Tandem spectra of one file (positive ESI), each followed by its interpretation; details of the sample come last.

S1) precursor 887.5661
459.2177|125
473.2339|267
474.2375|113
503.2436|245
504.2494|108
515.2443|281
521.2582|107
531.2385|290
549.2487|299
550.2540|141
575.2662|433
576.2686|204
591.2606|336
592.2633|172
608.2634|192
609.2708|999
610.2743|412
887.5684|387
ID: Likely formula C55H74N4O6 ([M+H]+, ion C55H75N4O6+). (p = 0.70). RT 6.1 min.
Candidates for C55H74N4O6 [M+H]+, with the chance of each: 0.18 Bacteriochlorophyll B, CC=C1c2cc3[nH]c4c(c3C)C(=O)C(C(=O)OC)c4c3nc(cc4[nH]c(cc(n2)C1C)c(C(C)=O)c4C)C(C)C3CCC(=O)OCC=C(C)CCCC(C)CCCC(C)CCCC(C)C; 0.06 C=Cc1c2[nH]c(c1C)C=C1NC(=C3c4[nH]c(c(C)c4C(=O)C3C(=O)OC)C=c3[nH]c(c(C=O)c3CC)=C2)C(CCC(=O)OCC=C(C)CCCC(C)CCCC(C)CCCC(C)C)C1C; 0.03 CC=C1c2cc3[nH]c4c(c5nc(cc6[nH]c(cc(n2)C1C)c(C(C)=O)c6C)C(C)C5CCC(=O)OCC=C(C)CCCC(C)CCCC(C)CCCC(C)C)C(C(=O)OC)=C(O)c4c3C; 0.73 none of these
Assigned peaks: 521.2582 C34H35NO4+•; 531.2385 C33H31N4O3+; 549.2487 C33H33N4O4+; 575.2662 C35H35N4O4+; 591.2606 C35H35N4O5+; 608.2634 C35H36N4O6+•; 609.2708 C35H37N4O6+; 887.5684 C55H75N4O6+ (precursor)

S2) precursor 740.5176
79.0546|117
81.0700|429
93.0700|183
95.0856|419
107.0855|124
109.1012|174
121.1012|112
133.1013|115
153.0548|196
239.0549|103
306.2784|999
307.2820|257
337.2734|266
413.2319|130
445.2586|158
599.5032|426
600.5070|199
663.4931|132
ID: Tentative composition C41H75NO8P+. This scan alone may not settle the call. (p = 0.79). RT 6.0 min.
Assigned peaks: 79.0546 C6H7+; 81.0700 C6H9+; 93.0700 C7H9+; 95.0856 C7H11+; 107.0855 C8H11+; 109.1012 C8H13+; 121.1012 C9H13+; 133.1013 C10H13+; 153.0548 C8H9O3+; 306.2784 C20H36NO+; 337.2734 C21H37O3+; 445.2586 C22H40NO6P+•; 599.5032 C39H67O4+ (C2H8NO4P lost); 663.4931 C36H72O8P+ (C5H3N lost)

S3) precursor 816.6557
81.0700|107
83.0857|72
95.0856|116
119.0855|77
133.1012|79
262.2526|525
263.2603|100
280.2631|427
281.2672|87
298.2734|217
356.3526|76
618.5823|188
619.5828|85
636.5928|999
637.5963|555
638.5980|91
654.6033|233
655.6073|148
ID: Likely formula C46H89NO10 ([M+H]+, ion C46H90NO10+). (p = 0.85). RT 6.1 min.
Assigned peaks: 81.0700 C6H9+; 83.0857 C6H11+; 95.0856 C7H11+; 119.0855 C9H11+; 133.1012 C10H13+; 262.2526 C18H32N+; 280.2631 C18H34NO+; 298.2734 C18H36NO2+; 356.3526 C22H46NO2+; 618.5823 C40H76NO3+ (C6H14O7 lost); 636.5928 C40H78NO4+ (C6H12O6 lost); 654.6033 C40H80NO5+ (C6H10O5 lost)

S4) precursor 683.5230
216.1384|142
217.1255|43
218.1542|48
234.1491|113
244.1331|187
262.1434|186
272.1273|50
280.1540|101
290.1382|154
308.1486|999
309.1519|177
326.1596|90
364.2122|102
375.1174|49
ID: Tentative composition C38H71N2O8+. (p = 0.58). RT 6.1 min.
Assigned peaks: 216.1384 C14H18NO+; 218.1542 C14H20NO+; 234.1491 C14H20NO2+; 244.1331 C15H18NO2+; 262.1434 C15H20NO3+; 272.1273 C16H18NO3+; 280.1540 C15H22NO4+; 290.1382 C16H20NO4+; 308.1486 C16H22NO5+; 326.1596 C16H24NO6+; 364.2122 C20H30NO5+

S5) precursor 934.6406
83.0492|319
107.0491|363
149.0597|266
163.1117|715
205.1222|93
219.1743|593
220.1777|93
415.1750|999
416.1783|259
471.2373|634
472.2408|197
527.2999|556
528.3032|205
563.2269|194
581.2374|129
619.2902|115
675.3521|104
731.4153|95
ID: [M+NH4]+ of C56H84O10, probably CC(C)(C)c1cc(CCC(=O)OCC(CO)(COC(=O)CCc2cc(C(C)(C)C)c(O)c(C(C)(C)C)c2)COC(=O)CCc2cc(C(C)(C)C)c(O)c(C(C)(C)C)c2)cc(C(C)(C)C)c1O. (p = 0.75). RT 6.0 min.
Candidates for C56H84O10 [M+NH4]+, with the chance of each: 0.75 CC(C)(C)c1cc(CCC(=O)OCC(CO)(COC(=O)CCc2cc(C(C)(C)C)c(O)c(C(C)(C)C)c2)COC(=O)CCc2cc(C(C)(C)C)c(O)c(C(C)(C)C)c2)cc(C(C)(C)C)c1O; 0.25 none of these
Assigned peaks: 83.0492 C5H7O+; 107.0491 C7H7O+ hydroxybenzyl; 149.0597 C9H9O2+; 163.1117 C11H15O+; 205.1222 C13H17O2+; 219.1743 C15H23O+ (*Cc1cc(C(C)(C)C)c(O)c(C(C)(C)C)c1); 415.1750 C23H27O7+; 471.2373 C27H35O7+; 527.2999 C31H43O7+; 581.2374 C32H37O10+

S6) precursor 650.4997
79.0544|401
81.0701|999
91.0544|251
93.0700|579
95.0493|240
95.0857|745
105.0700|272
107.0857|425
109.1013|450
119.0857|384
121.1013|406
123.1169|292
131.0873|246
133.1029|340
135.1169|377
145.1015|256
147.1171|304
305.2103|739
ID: Candidate ion formulas, none certain: C38H68NO7+ (score 0.57, explains 88%). The first would be C38H67NO7 as [M+H]+. If C38H68NO7+: fragment formulas: 305.2103 C19H29O3+, 147.1171 C11H15+, 145.1015 C11H13+, 135.1169 C10H15+, 123.1169 C9H15+, 121.1013 C9H13+, 119.0857 C9H11+, 109.1013 C8H13+, 107.0857 C8H11+, 105.0700 C8H9+, 95.0857 C7H11+, 95.0493 C6H7O+, 93.0700 C7H9+, 91.0544 C7H7+, 81.0701 C6H9+, 79.0544 C6H7+. RT 6.2 min.

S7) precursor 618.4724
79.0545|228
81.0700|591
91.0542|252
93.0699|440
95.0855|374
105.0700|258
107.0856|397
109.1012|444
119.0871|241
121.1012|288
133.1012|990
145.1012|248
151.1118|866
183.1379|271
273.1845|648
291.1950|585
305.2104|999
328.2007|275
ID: Candidate ion formulas, none certain: C37H64NO6+ (score 0.58, explains 92%). If C37H64NO6+: fragments: 305.2104 C19H29O3+, 291.1950 C18H27O3+, 273.1845 C18H25O2+, 183.1379 C11H19O2+, 151.1118 C10H15O+, 145.1012 C11H13+, 133.1012 C10H13+, 121.1012 C9H13+, 109.1012 C8H13+, 107.0856 C8H11+, 105.0700 C8H9+, 95.0855 C7H11+, 93.0699 C7H9+, 91.0542 C7H7+, 81.0700 C6H9+, 79.0545 C6H7+. RT 6.1 min.

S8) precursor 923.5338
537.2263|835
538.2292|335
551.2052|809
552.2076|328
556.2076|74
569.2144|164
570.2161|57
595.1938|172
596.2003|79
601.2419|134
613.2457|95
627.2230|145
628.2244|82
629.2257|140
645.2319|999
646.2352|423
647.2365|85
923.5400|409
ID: Tentative composition C55H72N4NaO7+. Another ion of the same compound would help confirm this. (p = 0.55). RT 6.2 min.
Assigned peaks: 569.2144 C33H30N4NaO4+; 595.1938 C34H28N4NaO5+; 627.2230 C35H32N4NaO6+; 923.5400 C55H72N4NaO7+ (precursor)

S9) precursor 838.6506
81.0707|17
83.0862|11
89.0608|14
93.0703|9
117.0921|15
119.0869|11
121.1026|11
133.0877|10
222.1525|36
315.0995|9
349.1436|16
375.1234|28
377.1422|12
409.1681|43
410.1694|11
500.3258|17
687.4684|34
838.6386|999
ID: Low-mass fragments fit 93.0703 C7H9+, 83.0862 C6H11+, 81.0707 C6H9+. RT 6.1 min.

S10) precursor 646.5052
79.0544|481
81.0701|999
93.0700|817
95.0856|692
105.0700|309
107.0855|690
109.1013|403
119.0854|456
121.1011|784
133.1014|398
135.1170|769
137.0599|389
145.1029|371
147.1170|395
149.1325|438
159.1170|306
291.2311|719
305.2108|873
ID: Candidate ion formulas, none certain: C39H68NO6+ (score 0.51, explains 96%). The first would be C39H64O6 as [M+NH4]+. If C39H68NO6+: assigned ions: 305.2108 C19H29O3+, 291.2311 C19H31O2+, 159.1170 C12H15+, 149.1325 C11H17+, 147.1170 C11H15+, 137.0599 C8H9O2+, 135.1170 C10H15+, 133.1014 C10H13+, 121.1011 C9H13+, 119.0854 C9H11+, 109.1013 C8H13+, 107.0855 C8H11+, 105.0700 C8H9+, 95.0856 C7H11+, 93.0700 C7H9+, 81.0701 C6H9+, 79.0544 C6H7+. RT 6.2 min.

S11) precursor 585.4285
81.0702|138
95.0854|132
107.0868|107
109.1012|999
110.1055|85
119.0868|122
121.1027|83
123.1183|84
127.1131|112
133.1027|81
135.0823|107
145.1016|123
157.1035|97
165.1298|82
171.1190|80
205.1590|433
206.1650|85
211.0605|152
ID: Tentatively Antheraxanthin, CC(C=CC=C(C)C=CC1=C(C)CC(O)CC1(C)C)=CC=CC=C(C)C=CC=C(C)C=CC12OC1(C)CC(O)CC2(C)C or a related isomer (C40H56O3, [M+H]+). This scan alone may not settle the call. (p = 0.55). RT 6.2 min.
Candidates for C40H56O3 [M+H]+, with the chance of each: 0.30 capsanthin, CC(C=CC=C(C)C=CC(=O)C1(C)CC(O)CC1(C)C)=CC=CC=C(C)C=CC=C(C)C=CC1=C(C)CC(O)CC1(C)C; 0.21 Antheraxanthin, CC(C=CC=C(C)C=CC1=C(C)CC(O)CC1(C)C)=CC=CC=C(C)C=CC=C(C)C=CC12OC1(C)CC(O)CC2(C)C; 0.05 CC(=O)CCCC(C)(C)C(=O)C=CC(C)=CC=CC(C)=CC=CC=C(C)C=CC=C(C)C=CC12OC1(C)CCCC2(C)C; 0.44 none of these
Assigned peaks: 81.0702 C6H9+; 95.0854 C7H11+; 109.1012 C8H13+; 145.1016 C11H13+; 205.1590 C14H21O+

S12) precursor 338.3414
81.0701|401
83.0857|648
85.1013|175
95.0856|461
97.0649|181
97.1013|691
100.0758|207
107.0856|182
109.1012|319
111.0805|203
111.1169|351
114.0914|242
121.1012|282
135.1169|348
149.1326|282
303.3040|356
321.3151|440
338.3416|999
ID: Likely formula C22H43NO ([M+H]+, ion C22H44NO+). (p = 0.98). RT 6.2 min.
Assigned peaks: 81.0701 C6H9+; 83.0857 C6H11+; 85.1013 C6H13+; 95.0856 C7H11+; 97.0649 C6H9O+; 97.1013 C7H13+; 100.0758 C5H10NO+; 107.0856 C8H11+; 109.1012 C8H13+; 111.0805 C7H11O+; 111.1169 C8H15+; 114.0914 C6H12NO+; 121.1012 C9H13+; 135.1169 C10H15+; 149.1326 C11H17+ (C11H27NO lost); 303.3040 C22H39+ (H2O + NH3 lost); 321.3151 C22H41O+ (NH3 lost); 338.3416 C22H44NO+ (precursor)

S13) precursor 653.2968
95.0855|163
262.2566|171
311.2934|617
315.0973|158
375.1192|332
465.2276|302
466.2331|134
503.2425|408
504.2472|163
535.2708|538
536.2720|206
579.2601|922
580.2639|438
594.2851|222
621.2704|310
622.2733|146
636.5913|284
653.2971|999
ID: Tentative composition C37H41N4O7+. (p = 0.73). RT 6.0 min.
Candidates for C37H40N4O7 [M+H]+, with the chance of each: 0.19 C=Cc1c2[nH]c(c1C)C=C1N=C(C(=C(O)C(=O)OC)C3=NC(=CC4=NC(=C2)C(C)=C4CC)C(C)=C3C(=O)OC)C(CCC(=O)OC)C1C; 0.04 C=CC1=C(C)C2=NC1=CC1=NC(=C(CC)C1=CO)C=C1N=C(C(CC(=O)OC)=C3NC(=C2)C(C)C3CCC(=O)OC)C(C(=O)OC)=C1C; 0.04 C=Cc1c(C)c2cc3nc(c4c5nc(cc6[nH]c(cc1[nH]2)c(C)c6CC)C(C)=C5C(=O)OC4(OC)C(=O)OC)C(CCC(=O)OC)C3C; 0.73 none of these
Assigned peaks: 95.0855 C7H11+; 315.0973 C16H15N2O5+; 375.1192 C18H19N2O7+; 579.2601 C34H35N4O5+ (C3H6O2 lost); 621.2704 C36H37N4O6+ (CH4O lost); 653.2971 C37H41N4O7+ (precursor)

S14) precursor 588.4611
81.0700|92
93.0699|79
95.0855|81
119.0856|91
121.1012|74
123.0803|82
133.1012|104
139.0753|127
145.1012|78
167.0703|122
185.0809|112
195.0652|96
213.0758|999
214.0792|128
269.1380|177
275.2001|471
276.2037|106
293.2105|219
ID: Low-mass fragments fit 145.1012 C11H13+, 133.1012 C10H13+, 121.1012 C9H13+, 119.0856 C9H11+, 95.0855 C7H11+, 93.0699 C7H9+, 81.0700 C6H9+. RT 6.1 min.

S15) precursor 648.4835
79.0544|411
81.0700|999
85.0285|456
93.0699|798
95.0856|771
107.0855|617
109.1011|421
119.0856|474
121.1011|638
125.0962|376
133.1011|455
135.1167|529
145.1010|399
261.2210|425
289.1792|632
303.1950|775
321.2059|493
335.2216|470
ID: Candidate ion formulas, none certain: C38H66NO7+ (score 0.54, explains 100%). If C38H66NO7+: peaks explained: 335.2216 C20H31O4+, 321.2059 C19H29O4+, 303.1950 C19H27O3+, 289.1792 C18H25O3+, 261.2210 C18H29O+, 145.1010 C11H13+, 135.1167 C10H15+, 133.1011 C10H13+, 125.0962 C8H13O+, 121.1011 C9H13+, 119.0856 C9H11+, 109.1011 C8H13+, 107.0855 C8H11+, 95.0856 C7H11+, 93.0699 C7H9+, 85.0285 C4H5O2+, 81.0700 C6H9+, 79.0544 C6H7+. RT 6.1 min.

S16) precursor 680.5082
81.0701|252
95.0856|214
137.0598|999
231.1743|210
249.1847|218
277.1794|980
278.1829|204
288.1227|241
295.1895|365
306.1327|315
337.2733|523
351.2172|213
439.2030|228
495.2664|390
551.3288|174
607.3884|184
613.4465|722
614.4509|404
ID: Tentative composition C39H70NO8+. (p = 0.73). RT 6.1 min.
Assigned peaks: 81.0701 C6H9+; 95.0856 C7H11+; 137.0598 C8H9O2+; 231.1743 C16H23O+; 249.1847 C16H25O2+; 277.1794 C17H25O3+; 288.1227 C16H18NO4+; 295.1895 C17H27O4+; 306.1327 C16H20NO5+; 337.2733 C21H37O3+; 351.2172 C20H31O5+; 613.4465 C38H61O6+ (CH9NO2 lost); 614.4509 C38H62O6+•

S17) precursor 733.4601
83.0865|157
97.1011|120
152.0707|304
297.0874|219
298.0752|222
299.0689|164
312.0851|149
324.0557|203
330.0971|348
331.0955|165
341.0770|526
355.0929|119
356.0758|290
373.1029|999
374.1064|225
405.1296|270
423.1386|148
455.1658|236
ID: Low-mass fragments fit 97.1011 C7H13+, 83.0865 C6H11+. RT 6.2 min.

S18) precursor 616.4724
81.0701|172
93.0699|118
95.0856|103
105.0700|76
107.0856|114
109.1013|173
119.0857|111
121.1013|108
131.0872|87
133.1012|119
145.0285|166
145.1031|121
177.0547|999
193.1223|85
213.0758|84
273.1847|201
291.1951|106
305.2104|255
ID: Low-mass fragments fit 133.1012 C10H13+, 121.1013 C9H13+, 119.0857 C9H11+, 109.1013 C8H13+, 107.0856 C8H11+, 105.0700 C8H9+, 95.0856 C7H11+, 93.0699 C7H9+, 81.0701 C6H9+. RT 6.1 min.

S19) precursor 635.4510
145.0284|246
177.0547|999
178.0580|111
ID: Tentatively COc1cc(C=CC(=O)OCCCCCCCCCCCCCCCCCCCCCCCC(=O)OCC(O)CO)ccc1O or a related isomer (C37H62O8, [M+H]+). (p = 0.52). RT 6.1 min.
Candidates for C37H62O8 [M+H]+, with the chance of each: 0.24 COc1cc(C=CC(=O)OCCCCCCCCCCCCCCCCCCCCCCCC(=O)OCC(O)CO)ccc1O; 0.03 COc1cc(C=CC(=O)OCC(O)COC(=O)CCCCCCCCCCCCCCCCCCCCCCCO)ccc1O (in silico); 0.73 none of these
Assigned peaks: 145.0284 C9H5O2+; 177.0547 C10H9O3+

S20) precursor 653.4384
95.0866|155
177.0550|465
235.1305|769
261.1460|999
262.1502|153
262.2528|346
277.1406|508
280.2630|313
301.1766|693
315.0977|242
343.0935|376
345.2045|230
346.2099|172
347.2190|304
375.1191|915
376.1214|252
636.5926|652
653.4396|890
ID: Unknown. RT 6.1 min.

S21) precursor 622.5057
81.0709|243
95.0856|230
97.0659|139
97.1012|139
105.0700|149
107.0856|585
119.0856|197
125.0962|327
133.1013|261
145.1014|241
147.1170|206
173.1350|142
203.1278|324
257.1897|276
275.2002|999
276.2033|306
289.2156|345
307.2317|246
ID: Candidate ion formulas, none certain: C37H68NO6+ (score 0.53, explains 82%). The first would be C37H64O6 as [M+NH4]+. If C37H68NO6+: main product ions: 289.2156 C19H29O2+, 275.2002 C18H27O2+, 257.1897 C18H25O+, 203.1278 C10H19O4+, 147.1170 C11H15+, 145.1014 C11H13+, 133.1013 C10H13+, 125.0962 C8H13O+, 119.0856 C9H11+, 107.0856 C8H11+, 105.0700 C8H9+, 97.1012 C7H13+, 95.0856 C7H11+, 81.0709 C6H9+. RT 6.1 min.

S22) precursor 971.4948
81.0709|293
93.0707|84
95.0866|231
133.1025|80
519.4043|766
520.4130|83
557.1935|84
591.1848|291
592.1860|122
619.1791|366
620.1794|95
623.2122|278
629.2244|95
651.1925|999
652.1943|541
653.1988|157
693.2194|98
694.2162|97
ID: Low-mass fragments fit 93.0707 C7H9+, 81.0709 C6H9+. RT 6.2 min.

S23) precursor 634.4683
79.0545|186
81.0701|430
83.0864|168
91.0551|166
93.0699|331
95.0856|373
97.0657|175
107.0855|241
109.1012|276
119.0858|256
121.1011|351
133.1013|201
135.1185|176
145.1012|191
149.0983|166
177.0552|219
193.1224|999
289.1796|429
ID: Candidate ion formulas, none certain: C37H64NO7+ (score 0.65, explains 88%). If C37H64NO7+: fragment formulas: 289.1796 C18H25O3+, 193.1224 C12H17O2+, 177.0552 C10H9O3+, 145.1012 C11H13+, 133.1013 C10H13+, 121.1011 C9H13+, 119.0858 C9H11+, 109.1012 C8H13+, 107.0855 C8H11+, 97.0657 C6H9O+, 95.0856 C7H11+, 93.0699 C7H9+, 91.0551 C7H7+, 83.0864 C6H11+, 81.0701 C6H9+, 79.0545 C6H7+. RT 6.0 min.

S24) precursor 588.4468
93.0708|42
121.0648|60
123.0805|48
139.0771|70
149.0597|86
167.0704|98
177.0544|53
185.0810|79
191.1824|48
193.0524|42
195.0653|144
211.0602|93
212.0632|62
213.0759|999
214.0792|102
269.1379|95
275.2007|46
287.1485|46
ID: Likely formula C32H58O8 ([M+NH4]+, ion C32H62NO8+). (p = 0.85). RT 6.1 min.
Candidates for C32H58O8 [M+NH4]+, with the chance of each: 0.27 tris(2-ethylhexyl) 2-acetyloxypropane-1,2,3-tricarboxylate, CCCCC(CC)COC(=O)CC(CC(=O)OCC(CC)CCCC)(OC(C)=O)C(=O)OCC(CC)CCCC; 0.73 none of these
Assigned peaks: 93.0708 C7H9+; 121.0648 C8H9O+; 123.0805 C8H11O+; 149.0597 C9H9O2+; 167.0704 C9H11O3+; 177.0544 C10H9O3+; 185.0810 C9H13O4+; 195.0653 C10H11O4+; 211.0602 C10H11O5+; 213.0759 C10H13O5+; 269.1379 C14H21O5+; 275.2007 C18H27O2+; 287.1485 C14H23O6+

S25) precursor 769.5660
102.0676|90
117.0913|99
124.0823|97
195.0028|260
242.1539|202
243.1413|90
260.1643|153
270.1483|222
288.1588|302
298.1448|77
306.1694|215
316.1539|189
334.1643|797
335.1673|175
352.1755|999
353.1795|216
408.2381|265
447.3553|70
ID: Low-mass fragments fit 117.0913 C6H13O2+. RT 6.1 min.

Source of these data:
Organism: Zea mays with Bacillus subtilis
Mass spectrometer: Q-Exactive
Preparation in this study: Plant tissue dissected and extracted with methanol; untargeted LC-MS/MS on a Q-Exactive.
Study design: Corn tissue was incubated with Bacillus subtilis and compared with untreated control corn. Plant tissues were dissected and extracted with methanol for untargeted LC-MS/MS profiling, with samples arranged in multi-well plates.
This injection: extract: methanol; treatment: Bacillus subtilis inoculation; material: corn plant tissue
Title: Corn-Bacillus Interaction V
Keywords: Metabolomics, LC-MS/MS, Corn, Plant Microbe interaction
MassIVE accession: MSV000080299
